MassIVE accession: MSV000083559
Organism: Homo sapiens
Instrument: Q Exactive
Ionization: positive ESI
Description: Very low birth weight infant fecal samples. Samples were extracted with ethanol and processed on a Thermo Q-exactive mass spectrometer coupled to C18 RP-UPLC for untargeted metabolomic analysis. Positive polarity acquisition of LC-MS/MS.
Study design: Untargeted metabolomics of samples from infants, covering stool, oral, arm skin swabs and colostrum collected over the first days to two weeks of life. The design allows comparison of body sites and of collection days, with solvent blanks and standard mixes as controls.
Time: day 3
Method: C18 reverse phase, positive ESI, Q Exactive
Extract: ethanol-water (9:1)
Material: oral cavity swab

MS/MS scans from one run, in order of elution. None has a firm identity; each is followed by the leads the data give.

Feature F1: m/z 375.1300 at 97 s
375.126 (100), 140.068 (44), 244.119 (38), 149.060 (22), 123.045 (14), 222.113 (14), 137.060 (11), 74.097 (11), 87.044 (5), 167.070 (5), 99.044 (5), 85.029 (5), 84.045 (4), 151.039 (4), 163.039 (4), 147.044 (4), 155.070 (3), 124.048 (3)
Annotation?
Fragments with one fitting formula: 123.045 C7H7O2+, 99.044 C5H7O2+, 87.044 C4H7O2+, 85.029 C4H5O2+, 74.097 C4H12N+.

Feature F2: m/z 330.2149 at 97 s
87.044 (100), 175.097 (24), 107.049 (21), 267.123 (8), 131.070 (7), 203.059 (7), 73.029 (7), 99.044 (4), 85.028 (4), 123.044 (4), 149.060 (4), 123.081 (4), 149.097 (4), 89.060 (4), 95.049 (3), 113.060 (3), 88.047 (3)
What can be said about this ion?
Fragments with one fitting formula: 107.049 C7H7O+, 87.044 C4H7O2+, 73.029 C3H5O2+.

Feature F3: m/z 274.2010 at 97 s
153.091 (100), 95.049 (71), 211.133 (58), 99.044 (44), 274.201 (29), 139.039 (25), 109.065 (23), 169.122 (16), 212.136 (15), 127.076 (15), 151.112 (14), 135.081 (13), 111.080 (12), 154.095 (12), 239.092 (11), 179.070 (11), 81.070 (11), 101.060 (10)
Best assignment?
Assigned ions: 211.133 C12H19O3+, 99.044 C5H7O2+, 95.049 C6H7O+. Ion formula probably C14H28NO4+. Estimated probability 0.69.

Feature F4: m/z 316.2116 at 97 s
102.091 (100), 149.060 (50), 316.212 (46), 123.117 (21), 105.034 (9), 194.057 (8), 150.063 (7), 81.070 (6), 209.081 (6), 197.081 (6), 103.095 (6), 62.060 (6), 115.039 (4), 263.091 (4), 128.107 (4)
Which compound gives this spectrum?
C16H30NO5+; most likely C16H29NO5 as [M+H]+. No structure assigned. This scan alone may not settle the call. Estimated probability 0.91.
Chance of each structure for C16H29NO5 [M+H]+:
  COC(=O)CCC(=O)OCCN1C(C)(C)CC(O)CC1(C)C 0.40
  C=C(CC(=O)OC)OOCCN1C(C)(C)CC(O)CC1(C)C 0.04
  other 0.56

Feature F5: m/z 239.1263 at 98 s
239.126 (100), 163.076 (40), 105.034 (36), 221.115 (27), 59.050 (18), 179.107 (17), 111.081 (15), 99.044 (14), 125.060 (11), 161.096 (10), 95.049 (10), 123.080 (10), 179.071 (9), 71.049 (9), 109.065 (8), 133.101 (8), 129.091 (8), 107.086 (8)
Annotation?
Ion formula probably C11H20NaO4+. This spectrum alone may not be enough to confirm it. Estimated probability 0.56.

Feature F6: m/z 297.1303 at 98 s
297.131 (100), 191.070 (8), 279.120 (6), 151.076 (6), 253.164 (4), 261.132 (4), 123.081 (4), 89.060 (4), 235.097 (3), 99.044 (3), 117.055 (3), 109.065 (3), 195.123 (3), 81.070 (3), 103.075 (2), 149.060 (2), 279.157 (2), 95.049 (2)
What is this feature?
Ion formula probably C13H22NaO6+. This ion alone may not settle the call. Estimated probability 0.85.

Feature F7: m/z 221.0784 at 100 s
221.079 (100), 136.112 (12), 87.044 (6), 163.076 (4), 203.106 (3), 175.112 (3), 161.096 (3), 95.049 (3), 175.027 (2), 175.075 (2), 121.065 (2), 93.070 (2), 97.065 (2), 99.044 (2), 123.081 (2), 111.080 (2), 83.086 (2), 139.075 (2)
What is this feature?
C10H14NaO4+; most likely C10H14O4 as [M+Na]+. No structure assigned. This scan alone may not settle the call. Estimated probability 0.73.

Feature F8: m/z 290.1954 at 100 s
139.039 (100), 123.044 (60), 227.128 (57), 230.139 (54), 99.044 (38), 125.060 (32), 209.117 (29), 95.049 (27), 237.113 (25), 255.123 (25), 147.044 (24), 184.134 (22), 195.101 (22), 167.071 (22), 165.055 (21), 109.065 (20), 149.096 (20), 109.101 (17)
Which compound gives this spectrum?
Ion formula probably C14H28NO5+. This scan alone may not settle the call. Estimated probability 0.68.

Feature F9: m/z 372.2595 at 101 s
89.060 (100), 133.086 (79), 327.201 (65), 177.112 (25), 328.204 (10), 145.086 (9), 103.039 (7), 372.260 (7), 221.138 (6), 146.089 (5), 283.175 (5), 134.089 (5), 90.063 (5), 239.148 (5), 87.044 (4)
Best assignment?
Assigned ions: 327.201 C14H31O8+, 177.112 C8H17O4+, 133.086 C6H13O3+, 89.060 C4H9O2+. C16H38NO8+; most likely C16H34O8 as [M+NH4]+. No structure assigned. Class: Organooxygen compounds. Estimated probability 0.87.
Chance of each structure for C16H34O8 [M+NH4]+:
  CCOCCOCCOCCOCCOCCOCCOCCO 0.30
  CCC(O)COCCOCCOCCOCCOCCOCCO 0.05
  other 0.65

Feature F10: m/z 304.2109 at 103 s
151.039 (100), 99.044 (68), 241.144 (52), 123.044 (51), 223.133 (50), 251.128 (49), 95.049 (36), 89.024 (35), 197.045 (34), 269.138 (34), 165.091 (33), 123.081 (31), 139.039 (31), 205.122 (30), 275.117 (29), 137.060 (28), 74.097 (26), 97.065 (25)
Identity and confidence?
Fragments with one fitting formula: 99.044 C5H7O2+, 97.065 C6H9O+, 89.024 C3H5O3+, 74.097 C4H12N+.

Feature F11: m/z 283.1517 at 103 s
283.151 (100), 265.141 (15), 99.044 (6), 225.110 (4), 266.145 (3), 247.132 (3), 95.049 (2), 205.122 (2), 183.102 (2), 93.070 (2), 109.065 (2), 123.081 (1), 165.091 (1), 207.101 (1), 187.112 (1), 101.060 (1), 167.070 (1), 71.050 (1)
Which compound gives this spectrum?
Ion formula probably C13H24NaO5+. This spectrum alone may not be enough to confirm it. Estimated probability 0.59.

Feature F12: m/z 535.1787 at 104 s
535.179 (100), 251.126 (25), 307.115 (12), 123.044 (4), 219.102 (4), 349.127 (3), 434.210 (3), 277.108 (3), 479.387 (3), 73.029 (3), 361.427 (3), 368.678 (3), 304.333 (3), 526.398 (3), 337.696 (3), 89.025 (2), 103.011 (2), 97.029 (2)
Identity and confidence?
Fragments: 307.115 C14H20NaO6+, 251.126 C12H20NaO4+. Ion formula probably C24H32NaO12+. Estimated probability 0.81.

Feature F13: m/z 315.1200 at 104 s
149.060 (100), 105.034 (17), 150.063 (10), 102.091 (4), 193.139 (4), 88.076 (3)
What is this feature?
Ion formula probably C16H20NaO5+. This ion alone may not settle the call. Estimated probability 0.72.

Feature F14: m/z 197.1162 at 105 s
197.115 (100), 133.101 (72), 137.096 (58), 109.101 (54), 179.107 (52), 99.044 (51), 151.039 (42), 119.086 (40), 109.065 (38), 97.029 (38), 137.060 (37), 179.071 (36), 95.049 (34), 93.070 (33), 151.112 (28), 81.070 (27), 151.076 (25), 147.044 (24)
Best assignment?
Precursor loses H2O to 179.107, C2H6O to 151.076, C2H4O2 to 137.096, CH2O2 + H2O to 133.101. Fragments with one fitting formula: 137.096 C9H13O+, 133.101 C10H13+, 119.086 C9H11+, 109.101 C8H13+, 99.044 C5H7O2+.

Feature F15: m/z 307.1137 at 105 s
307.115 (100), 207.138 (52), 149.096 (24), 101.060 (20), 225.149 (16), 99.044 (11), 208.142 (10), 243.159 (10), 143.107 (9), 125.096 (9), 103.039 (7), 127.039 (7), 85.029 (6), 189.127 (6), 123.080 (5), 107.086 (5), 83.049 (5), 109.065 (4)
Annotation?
Fragments with one fitting formula: 149.096 C10H13O+, 143.107 C8H15O2+, 125.096 C8H13O+, 101.060 C5H9O2+, 99.044 C5H7O2+.
